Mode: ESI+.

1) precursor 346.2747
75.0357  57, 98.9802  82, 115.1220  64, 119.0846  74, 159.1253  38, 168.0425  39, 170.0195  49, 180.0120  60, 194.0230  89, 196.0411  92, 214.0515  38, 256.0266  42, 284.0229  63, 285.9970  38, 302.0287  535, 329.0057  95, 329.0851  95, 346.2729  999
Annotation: Tentative composition C22H36NO2+. A better scan would help confirm this. Eluted at 1.7 min.

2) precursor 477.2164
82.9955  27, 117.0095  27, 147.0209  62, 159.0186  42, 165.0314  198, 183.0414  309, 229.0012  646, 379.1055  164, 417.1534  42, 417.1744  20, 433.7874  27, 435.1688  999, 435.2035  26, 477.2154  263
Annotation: Tentative composition C22H39O7P2+. Class: Benzene and substituted derivatives. Eluted at 1.7 min.
Peak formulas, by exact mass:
m/z 477.2154 precursor
m/z 435.1688 C19H33O7P2+ loss of C3H6
m/z 379.1055 C15H25O7P2+ loss of C7H14
m/z 165.0314 C5H10O4P+
m/z 147.0209 C5H8O3P+

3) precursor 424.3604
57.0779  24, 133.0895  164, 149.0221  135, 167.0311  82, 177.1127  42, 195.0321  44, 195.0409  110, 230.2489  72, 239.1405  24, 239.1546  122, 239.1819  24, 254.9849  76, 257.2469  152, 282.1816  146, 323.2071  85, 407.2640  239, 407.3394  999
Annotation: Tentatively Laureth-5, CCCCCCCCCCCCOCCOCCOCCOCCOCCO or a related isomer (C22H46O6, [M+NH4]+). Class: Organooxygen compounds. A better scan would help confirm this. Eluted at 1.9 min.
Candidates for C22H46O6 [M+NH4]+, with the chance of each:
Laureth-5, CCCCCCCCCCCCOCCOCCOCCOCCOCCO 65%
CCCCCCCC(C)CCCOCCOCCOCCOCCOCCO 3%
CCCCCCC(C)CCCCOCCOCCOCCOCCOCCO 3%
not listed 29%
Peak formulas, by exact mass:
m/z 407.3394 C22H47O6+ loss of NH3
m/z 230.2489 C14H32NO+

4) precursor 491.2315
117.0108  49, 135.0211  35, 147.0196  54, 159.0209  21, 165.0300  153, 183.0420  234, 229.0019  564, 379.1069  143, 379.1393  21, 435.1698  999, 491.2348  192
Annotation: Tentative composition C23H41O7P2+. Class: Benzene and substituted derivatives. Eluted at 1.9 min.
Peak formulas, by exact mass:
m/z 491.2348 precursor
m/z 435.1698 C19H33O7P2+ loss of C4H8
m/z 379.1069 C15H25O7P2+
m/z 229.0019 C5H11O6P2+

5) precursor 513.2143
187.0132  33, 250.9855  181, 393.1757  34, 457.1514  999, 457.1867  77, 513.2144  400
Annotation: Tentative composition C28H33O9+. A better scan would help confirm this. Eluted at 1.9 min.
Candidates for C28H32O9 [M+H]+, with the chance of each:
COc1c(O)cc2oc(-c3cc(CCC(C)COC=O)c4c(c3)CCC(C)(C)O4)c(OC)c(=O)c2c1O 23%
not listed 77%
Peak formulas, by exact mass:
m/z 513.2144 precursor
m/z 457.1867 C25H29O8+ loss of C3H4O
m/z 457.1514 C24H25O9+ loss of C4H8

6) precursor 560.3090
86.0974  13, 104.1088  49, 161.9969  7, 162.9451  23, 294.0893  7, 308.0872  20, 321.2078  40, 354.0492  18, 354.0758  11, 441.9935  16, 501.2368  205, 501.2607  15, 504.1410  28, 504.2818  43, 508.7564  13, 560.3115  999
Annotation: Tentatively the lipid LPC 18:1 (C26H52NO7P, [M+K]+). A better scan would help confirm this. Eluted at 1.9 min.
Peak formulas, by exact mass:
m/z 560.3115 precursor
m/z 501.2368 C23H43KO7P+ loss of C3H9N
m/z 86.0974 C5H12N+

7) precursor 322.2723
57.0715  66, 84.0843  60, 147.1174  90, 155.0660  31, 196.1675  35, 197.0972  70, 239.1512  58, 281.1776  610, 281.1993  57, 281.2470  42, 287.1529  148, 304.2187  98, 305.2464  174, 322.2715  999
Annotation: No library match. No formula scored well. Neutral losses: NH3 to 305.2464. Eluted at 1.9 min.

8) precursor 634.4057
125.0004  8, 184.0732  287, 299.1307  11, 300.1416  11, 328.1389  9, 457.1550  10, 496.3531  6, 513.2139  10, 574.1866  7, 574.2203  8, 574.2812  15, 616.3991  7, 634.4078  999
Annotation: Tentatively the lipid PC 24:2;O (C32H60NO9P, [M+H]+). Eluted at 1.9 min.
Peak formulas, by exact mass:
m/z 634.4078 precursor
m/z 184.0732 C5H15NO4P+

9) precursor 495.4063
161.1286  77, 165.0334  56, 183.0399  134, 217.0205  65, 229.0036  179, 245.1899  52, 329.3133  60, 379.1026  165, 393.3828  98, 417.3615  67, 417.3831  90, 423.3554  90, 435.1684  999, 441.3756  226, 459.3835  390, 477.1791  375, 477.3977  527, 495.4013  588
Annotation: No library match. No formula scored well. Neutral losses: H2O to 477.3977, 3 H2O to 441.3756. Eluted at 2.0 min.

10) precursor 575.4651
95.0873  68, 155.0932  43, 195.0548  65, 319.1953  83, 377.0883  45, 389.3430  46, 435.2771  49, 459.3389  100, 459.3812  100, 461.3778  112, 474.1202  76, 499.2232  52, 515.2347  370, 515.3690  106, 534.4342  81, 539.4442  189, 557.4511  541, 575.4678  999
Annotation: Tentative composition C36H63O5+. A better scan would help confirm this. Eluted at 2.0 min.

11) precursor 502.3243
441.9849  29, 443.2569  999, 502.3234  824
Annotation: Tentative composition C24H50NNaO6P+. A better scan would help confirm this. Eluted at 2.0 min.

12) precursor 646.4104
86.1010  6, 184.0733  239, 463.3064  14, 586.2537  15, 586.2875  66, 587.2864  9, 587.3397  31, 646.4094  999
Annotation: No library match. Candidate ion formulas, none certain: C40H56NO6+, score 0.08. Neutral losses: C3H9N to 587.3397. Eluted at 2.0 min.

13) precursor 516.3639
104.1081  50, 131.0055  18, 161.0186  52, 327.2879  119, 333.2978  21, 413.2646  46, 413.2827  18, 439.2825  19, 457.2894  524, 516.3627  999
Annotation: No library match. Candidate ion formulas, none certain: C26H50N3O7+, score 0.15. Neutral losses: C3H9N to 457.2894. Eluted at 2.0 min.

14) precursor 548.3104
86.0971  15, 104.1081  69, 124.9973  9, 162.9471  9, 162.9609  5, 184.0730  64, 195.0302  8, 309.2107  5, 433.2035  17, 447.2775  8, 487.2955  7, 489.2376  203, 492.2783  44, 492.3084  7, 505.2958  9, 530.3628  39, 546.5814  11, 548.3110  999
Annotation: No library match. No formula scored well. Neutral losses: C3H9N to 489.2376. By mass alone: 86.0971 C5H12N+. Eluted at 2.0 min.

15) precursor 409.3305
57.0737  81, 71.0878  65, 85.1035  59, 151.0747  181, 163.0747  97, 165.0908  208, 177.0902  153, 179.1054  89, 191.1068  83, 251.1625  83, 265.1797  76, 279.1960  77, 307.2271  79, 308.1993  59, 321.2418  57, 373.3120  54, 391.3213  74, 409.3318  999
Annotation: Tentative composition C25H45O4+. A better scan would help confirm this. Eluted at 2.1 min.
Peak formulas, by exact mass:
m/z 409.3318 precursor
m/z 391.3213 C25H43O3+ loss of H2O
m/z 373.3120 C25H41O2+ loss of 2 H2O
m/z 321.2418 C20H33O3+ loss of C5H12O
m/z 307.2271 C19H31O3+
m/z 279.1960 C17H27O3+
m/z 265.1797 C16H25O3+
m/z 191.1068 C12H15O2+
m/z 177.0902 C11H13O2+
m/z 165.0908 C10H13O2+
m/z 163.0747 C10H11O2+
m/z 151.0747 C9H11O2+

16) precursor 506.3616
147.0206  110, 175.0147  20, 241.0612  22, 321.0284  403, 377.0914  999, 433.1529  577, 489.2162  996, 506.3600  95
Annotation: Tentative composition C26H53NO6P+. Much of the strong signal is not assigned to this ion. Eluted at 2.1 min.

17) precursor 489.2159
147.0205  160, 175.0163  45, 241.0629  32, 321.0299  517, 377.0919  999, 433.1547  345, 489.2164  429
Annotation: Tentative composition C23H39O7P2+. Another ion of the same compound would help confirm this. Eluted at 2.2 min.
Peak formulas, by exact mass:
m/z 489.2164 precursor
m/z 433.1547 C19H31O7P2+ loss of C4H8
m/z 377.0919 C15H23O7P2+
m/z 321.0299 C11H15O7P2+
m/z 175.0163 C6H8O4P+
m/z 147.0205 C5H8O3P+

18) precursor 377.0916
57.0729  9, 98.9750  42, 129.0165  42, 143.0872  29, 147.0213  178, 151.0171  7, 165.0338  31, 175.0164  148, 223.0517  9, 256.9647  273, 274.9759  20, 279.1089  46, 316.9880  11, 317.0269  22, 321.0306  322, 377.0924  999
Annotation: Reads as iron adduct ion (FeC17H23NO5+). Eluted at 2.2 min.

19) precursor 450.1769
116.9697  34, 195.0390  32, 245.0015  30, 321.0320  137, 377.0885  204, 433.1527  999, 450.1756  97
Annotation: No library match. Candidate ion formulas, none certain: C22H29ClN3O5+, score 0.08. Neutral losses: NH3 to 433.1527. Eluted at 2.2 min.

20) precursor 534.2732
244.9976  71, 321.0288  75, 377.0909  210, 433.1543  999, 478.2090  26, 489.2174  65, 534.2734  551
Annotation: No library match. Candidate ion formulas, none certain: C29H41KN3O4+, score 0.55. The first would be C29H41N3O4 as [M+K]+. Under C29H41KN3O4+: peaks explained: 489.2174 C27H34KN2O4+, 433.1543 C23H26KN2O4+, 377.0909 C19H18KN2O4+, 321.0288 C15H10KN2O4+. Eluted at 2.2 min.

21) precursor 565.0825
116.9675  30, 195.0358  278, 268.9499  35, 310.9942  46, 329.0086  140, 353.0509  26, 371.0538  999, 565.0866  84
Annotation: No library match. Candidate ion formulas, none certain: C16H27N2O16P2+, score 0.20. Eluted at 2.2 min.

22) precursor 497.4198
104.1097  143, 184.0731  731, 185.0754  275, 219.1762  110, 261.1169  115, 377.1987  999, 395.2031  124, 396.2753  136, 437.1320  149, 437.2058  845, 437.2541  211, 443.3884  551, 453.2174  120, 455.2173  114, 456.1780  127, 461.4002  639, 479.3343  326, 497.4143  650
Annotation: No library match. No formula scored well. Neutral losses: 2 H2O to 461.4002, 3 H2O to 443.3884. Eluted at 2.3 min.

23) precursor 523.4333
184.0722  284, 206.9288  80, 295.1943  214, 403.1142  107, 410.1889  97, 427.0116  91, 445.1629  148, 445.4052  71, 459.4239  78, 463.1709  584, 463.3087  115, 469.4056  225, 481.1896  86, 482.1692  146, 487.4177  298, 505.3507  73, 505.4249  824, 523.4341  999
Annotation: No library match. No formula scored well. Neutral losses: H2O to 505.4249. Eluted at 2.3 min.

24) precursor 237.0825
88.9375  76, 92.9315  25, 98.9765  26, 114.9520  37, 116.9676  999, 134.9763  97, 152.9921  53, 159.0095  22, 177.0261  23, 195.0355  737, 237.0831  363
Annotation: Reads as calcium adduct ion (CaC8H21O3S+). Eluted at 2.3 min.

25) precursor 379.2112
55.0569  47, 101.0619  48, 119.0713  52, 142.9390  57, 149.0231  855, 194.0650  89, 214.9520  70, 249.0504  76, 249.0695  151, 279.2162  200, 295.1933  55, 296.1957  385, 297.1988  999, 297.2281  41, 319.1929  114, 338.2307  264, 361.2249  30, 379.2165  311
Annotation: Tentative composition C21H31O6+. A better scan would help confirm this. Eluted at 2.3 min.

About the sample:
Source: Homo sapiens
Run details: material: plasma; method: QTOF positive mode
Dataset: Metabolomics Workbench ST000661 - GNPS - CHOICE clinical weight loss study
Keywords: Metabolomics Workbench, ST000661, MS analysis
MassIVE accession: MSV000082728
